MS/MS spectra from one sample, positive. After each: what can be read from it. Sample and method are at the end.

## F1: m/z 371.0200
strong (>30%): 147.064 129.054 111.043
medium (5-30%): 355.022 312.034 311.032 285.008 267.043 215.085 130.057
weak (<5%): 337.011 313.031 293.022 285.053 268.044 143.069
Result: By mass alone: 129.054 C6H9O3+, 111.043 C6H7O2+. tR 3.2 min.

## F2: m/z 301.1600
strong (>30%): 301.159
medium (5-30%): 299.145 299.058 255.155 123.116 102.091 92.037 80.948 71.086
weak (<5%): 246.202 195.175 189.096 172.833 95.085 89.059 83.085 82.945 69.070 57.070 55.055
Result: Mass differences fit CH2O2 to 255.155. By mass alone: 123.116 C9H15+, 102.091 C5H12NO+, 95.085 C7H11+, 89.059 C4H9O2+, 83.085 C6H11+, 71.086 C5H11+, 69.070 C5H9+. tR 3.3 min.

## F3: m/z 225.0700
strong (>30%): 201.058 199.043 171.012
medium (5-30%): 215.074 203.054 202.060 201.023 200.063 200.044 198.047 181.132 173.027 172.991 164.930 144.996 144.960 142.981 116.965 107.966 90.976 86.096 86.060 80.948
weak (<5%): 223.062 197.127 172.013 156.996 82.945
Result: By mass alone: 86.060 C4H8NO+. tR 3.6 min.

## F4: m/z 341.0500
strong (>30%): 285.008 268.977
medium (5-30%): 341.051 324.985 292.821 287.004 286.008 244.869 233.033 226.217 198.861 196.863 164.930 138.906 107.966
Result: Likely siloxane background ion. tR 3.1 min.

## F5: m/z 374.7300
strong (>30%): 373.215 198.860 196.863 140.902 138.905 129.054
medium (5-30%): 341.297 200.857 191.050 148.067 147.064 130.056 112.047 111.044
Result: By mass alone: 129.054 C6H9O3+, 111.044 C6H7O2+. tR 3.0 min.

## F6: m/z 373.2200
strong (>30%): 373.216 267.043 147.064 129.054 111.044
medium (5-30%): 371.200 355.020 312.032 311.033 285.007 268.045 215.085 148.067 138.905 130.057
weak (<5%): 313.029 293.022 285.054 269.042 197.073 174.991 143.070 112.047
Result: By mass alone: 129.054 C6H9O3+, 111.044 C6H7O2+. Formula candidates: C19H33O7+ (score 0.22, explains 39%). tR 3.1 min.

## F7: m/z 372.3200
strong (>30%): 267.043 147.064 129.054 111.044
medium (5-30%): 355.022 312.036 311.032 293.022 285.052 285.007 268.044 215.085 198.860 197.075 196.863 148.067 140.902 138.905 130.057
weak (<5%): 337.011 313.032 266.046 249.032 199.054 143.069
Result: By mass alone: 129.054 C6H9O3+, 111.044 C6H7O2+. tR 3.0 min.

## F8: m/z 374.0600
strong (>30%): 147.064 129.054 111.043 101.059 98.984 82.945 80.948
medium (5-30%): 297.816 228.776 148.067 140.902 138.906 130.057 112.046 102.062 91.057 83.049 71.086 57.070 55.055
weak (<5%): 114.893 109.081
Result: By mass alone: 129.054 C6H9O3+, 111.043 C6H7O2+, 101.059 C5H9O2+, 83.049 C5H7O+, 71.086 C5H11+, 57.070 C4H9+, 55.055 C4H7+. tR 3.5 min.

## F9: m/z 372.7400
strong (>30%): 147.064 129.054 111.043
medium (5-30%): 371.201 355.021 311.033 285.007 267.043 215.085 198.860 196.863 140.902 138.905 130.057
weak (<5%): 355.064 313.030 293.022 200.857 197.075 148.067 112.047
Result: By mass alone: 129.054 C6H9O3+, 111.043 C6H7O2+. tR 3.0 min.

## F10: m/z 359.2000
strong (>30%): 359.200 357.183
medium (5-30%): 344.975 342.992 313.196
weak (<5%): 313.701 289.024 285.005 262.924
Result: Tentative composition C16H32NaO7+. This ion alone may not settle the call. tR 3.1 min.

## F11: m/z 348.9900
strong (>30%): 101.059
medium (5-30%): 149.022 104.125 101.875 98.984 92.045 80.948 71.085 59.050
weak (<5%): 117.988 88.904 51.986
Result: By mass alone: 101.059 C5H9O2+, 71.085 C5H11+. Formula candidates: C11H11Cl2N4O3S+ (score 0.09, explains 58%). tR 3.2 min.

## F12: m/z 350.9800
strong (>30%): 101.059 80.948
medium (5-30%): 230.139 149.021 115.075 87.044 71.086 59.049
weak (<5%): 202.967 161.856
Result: By mass alone: 115.075 C6H11O2+, 101.059 C5H9O2+, 87.044 C4H7O2+, 59.049 C3H7O+. tR 3.3 min.

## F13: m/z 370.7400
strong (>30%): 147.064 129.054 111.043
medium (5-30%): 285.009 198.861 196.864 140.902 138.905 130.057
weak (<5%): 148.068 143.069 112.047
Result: By mass alone: 129.054 C6H9O3+, 111.043 C6H7O2+. tR 2.9 min.

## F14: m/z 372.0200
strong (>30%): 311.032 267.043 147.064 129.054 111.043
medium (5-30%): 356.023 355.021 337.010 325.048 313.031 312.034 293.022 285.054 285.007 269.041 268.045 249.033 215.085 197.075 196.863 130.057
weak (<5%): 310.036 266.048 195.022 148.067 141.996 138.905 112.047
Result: By mass alone: 129.054 C6H9O3+, 111.043 C6H7O2+. tR 3.1 min.

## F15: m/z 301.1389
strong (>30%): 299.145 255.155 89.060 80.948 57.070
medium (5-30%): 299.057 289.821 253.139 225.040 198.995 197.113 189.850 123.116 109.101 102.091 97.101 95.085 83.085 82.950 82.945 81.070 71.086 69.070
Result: By mass alone: 123.116 C9H15+, 109.101 C8H13+, 102.091 C5H12NO+, 97.101 C7H13+, 95.085 C7H11+, 89.060 C4H9O2+, 83.085 C6H11+, 81.070 C6H9+, 69.070 C5H9+, 57.070 C4H9+. tR 3.4 min.

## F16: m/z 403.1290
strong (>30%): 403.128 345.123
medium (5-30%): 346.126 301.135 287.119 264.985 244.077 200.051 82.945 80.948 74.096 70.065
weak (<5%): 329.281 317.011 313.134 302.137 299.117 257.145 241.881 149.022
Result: Composition C14H24N2NaO10+; not identified further. This ion alone may not settle the call. tR 2.9 min.

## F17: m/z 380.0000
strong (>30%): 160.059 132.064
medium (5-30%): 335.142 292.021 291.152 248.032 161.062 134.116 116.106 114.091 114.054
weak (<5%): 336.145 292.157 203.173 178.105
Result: By mass alone: 134.116 C6H16NO2+, 132.064 C5H10NO3+, 116.106 C6H14NO+, 114.091 C6H12NO+, 114.054 C5H8NO2+. tR 3.0 min.

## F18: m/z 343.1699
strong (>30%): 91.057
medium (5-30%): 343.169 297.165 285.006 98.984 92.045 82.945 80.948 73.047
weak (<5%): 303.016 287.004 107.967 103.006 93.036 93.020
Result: Formula candidates: C21H27O2S+ (score 0.14, explains 33%). tR 3.2 min.

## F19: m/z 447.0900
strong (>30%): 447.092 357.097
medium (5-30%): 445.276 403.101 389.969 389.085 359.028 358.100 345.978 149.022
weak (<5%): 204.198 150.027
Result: Mass differences fit CO2 to 403.101. Formula candidates: C22H15N4O7+ (score 0.14, explains 64%); C19H21ClN2NaO7+ (score 0.11, explains 71%). tR 2.8 min.

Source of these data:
Sample origin: Theonella swinhoei
MS platform: Q Exactive
Study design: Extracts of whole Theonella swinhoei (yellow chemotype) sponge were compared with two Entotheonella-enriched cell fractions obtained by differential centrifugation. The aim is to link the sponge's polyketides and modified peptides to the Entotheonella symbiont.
Sample: strain: yellow chemotype
Title: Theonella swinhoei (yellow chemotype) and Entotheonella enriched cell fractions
